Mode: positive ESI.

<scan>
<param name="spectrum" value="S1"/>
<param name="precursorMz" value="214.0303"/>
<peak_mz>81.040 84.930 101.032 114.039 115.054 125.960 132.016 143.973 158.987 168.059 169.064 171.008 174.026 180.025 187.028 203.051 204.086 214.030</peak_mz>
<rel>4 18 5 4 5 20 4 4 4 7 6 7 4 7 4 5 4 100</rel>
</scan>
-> Small ions: 115.054 C9H7+. It comes off at 125 s.

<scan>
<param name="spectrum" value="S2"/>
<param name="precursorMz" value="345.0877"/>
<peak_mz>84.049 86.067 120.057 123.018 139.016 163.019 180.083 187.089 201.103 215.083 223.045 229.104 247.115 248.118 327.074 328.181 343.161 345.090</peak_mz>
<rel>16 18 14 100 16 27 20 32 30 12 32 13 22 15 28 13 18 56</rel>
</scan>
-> Precursor loses H2O to 327.074. Small ions: 123.018 C5H3N2O2+. It comes off at 128 s.

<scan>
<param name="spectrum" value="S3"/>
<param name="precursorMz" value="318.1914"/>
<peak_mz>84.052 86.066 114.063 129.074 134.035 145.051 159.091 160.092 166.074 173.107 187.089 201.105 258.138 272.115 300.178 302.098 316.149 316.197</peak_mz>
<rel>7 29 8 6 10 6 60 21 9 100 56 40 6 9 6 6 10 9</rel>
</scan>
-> Small ions: 173.107 C11H13N2+, 159.091 C10H11N2+. It comes off at 122 s.

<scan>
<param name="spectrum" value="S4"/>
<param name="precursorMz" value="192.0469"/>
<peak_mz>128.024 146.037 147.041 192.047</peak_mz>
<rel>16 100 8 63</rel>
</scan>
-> Formula candidates: C10H7FNO2+ (score 0.33, explains 53%). It comes off at 125 s.

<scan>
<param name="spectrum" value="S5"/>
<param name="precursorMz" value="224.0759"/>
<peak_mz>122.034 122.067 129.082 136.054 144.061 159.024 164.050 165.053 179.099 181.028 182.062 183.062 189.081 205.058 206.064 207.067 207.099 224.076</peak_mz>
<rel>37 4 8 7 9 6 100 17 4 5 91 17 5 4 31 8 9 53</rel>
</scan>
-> Precursor loses H2O to 206.064. Small ions: 122.034 C5H4N3O+. It comes off at 127 s.

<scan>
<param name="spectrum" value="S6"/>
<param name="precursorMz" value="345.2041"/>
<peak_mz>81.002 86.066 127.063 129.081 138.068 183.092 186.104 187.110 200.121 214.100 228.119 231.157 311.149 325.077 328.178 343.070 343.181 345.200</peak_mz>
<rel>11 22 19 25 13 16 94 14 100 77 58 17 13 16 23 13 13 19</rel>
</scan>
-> Not annotated. It comes off at 120 s.

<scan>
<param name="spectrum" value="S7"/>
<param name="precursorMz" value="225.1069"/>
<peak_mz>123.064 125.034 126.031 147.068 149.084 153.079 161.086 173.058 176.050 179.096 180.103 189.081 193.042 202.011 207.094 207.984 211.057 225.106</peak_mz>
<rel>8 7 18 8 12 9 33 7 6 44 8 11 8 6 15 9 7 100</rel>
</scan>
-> Precursor loses H2O to 207.094. It comes off at 122 s.

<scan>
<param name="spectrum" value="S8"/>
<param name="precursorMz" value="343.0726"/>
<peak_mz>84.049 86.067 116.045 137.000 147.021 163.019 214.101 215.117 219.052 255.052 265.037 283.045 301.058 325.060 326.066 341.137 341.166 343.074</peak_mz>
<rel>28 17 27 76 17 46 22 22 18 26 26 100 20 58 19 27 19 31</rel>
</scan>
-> Precursor loses H2O to 325.060. It comes off at 118 s.

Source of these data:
Organism or sample type: Homo sapiens
Acquired on: maXis
Study design: Evaluation of a fecal sampling kit by LC-MS, comparing swab storage solutions of 95% versus 100% ethanol. Kit components (swabs, solutions) and solvents were run as blanks alongside human fecal swab samples.
Treatment: storage in 95% ethanol
Material: feces on swab
Data set: 20200205 FecalKit LCMS Evaluation
Accession: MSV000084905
